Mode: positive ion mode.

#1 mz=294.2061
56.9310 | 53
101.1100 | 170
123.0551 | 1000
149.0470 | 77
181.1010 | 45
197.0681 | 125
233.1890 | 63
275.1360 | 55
Tentative composition C17H28NO3+. A better scan would help confirm this. Some main peaks are unassigned, so the spectrum may be mixed. Elutes at 13.2 min.

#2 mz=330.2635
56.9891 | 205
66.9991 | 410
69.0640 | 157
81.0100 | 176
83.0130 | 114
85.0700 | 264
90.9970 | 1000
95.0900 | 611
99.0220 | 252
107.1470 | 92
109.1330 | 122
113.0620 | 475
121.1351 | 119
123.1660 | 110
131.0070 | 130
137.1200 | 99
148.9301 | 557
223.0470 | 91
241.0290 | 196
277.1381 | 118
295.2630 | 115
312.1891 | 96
Tentative composition C18H36NO4+. Some main peaks are unassigned, so the spectrum may be mixed. Elutes at 13.2 min.

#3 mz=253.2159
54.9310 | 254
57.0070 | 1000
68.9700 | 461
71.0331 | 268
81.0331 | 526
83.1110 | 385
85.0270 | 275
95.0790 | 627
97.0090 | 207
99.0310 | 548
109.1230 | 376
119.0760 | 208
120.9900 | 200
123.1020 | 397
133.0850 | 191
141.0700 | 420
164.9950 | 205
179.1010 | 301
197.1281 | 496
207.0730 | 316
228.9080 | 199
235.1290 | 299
No confident formula. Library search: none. Elutes at 13.2 min.

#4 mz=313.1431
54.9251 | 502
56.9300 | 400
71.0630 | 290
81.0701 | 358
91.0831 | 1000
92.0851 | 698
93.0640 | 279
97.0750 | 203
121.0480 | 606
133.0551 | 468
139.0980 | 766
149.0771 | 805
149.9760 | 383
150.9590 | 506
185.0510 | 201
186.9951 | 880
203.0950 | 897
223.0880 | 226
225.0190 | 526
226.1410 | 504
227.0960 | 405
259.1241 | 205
Tentative composition C19H21O4+. A better scan would help confirm this. Some main peaks are unassigned, so the spectrum may be mixed. Elutes at 13.2 min.

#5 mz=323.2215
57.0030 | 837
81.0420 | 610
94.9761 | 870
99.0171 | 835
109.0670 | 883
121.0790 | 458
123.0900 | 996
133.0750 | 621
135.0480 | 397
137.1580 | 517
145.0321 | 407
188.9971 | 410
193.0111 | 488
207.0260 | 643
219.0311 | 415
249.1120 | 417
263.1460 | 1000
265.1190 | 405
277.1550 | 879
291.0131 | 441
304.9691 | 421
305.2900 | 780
Tentative composition C19H31O4+. Another ion of the same compound would help confirm this. Elutes at 13.2 min.

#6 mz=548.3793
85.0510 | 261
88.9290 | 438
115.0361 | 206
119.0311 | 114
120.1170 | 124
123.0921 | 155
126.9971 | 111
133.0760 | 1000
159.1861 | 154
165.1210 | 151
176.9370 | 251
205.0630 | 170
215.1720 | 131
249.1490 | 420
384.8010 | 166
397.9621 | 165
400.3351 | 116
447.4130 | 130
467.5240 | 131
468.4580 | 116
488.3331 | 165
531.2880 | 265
No confident formula. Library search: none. Elutes at 13.2 min.

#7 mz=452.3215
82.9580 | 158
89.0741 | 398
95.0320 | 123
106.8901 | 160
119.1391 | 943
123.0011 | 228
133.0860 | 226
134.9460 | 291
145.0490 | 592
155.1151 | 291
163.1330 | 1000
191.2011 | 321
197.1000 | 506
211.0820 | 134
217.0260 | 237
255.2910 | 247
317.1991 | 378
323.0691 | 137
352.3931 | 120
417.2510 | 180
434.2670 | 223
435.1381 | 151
No confident formula. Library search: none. Elutes at 13.2 min.

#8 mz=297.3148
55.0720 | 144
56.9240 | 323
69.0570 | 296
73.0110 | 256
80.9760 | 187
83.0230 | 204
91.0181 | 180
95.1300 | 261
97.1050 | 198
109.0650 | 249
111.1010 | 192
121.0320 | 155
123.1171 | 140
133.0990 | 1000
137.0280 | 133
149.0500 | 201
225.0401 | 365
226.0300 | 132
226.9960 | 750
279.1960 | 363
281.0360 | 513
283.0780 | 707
No confident formula. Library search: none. Elutes at 13.2 min.

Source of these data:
Organism: Homo sapiens
Mass spectrometer: Orbitrap Eclipse
Study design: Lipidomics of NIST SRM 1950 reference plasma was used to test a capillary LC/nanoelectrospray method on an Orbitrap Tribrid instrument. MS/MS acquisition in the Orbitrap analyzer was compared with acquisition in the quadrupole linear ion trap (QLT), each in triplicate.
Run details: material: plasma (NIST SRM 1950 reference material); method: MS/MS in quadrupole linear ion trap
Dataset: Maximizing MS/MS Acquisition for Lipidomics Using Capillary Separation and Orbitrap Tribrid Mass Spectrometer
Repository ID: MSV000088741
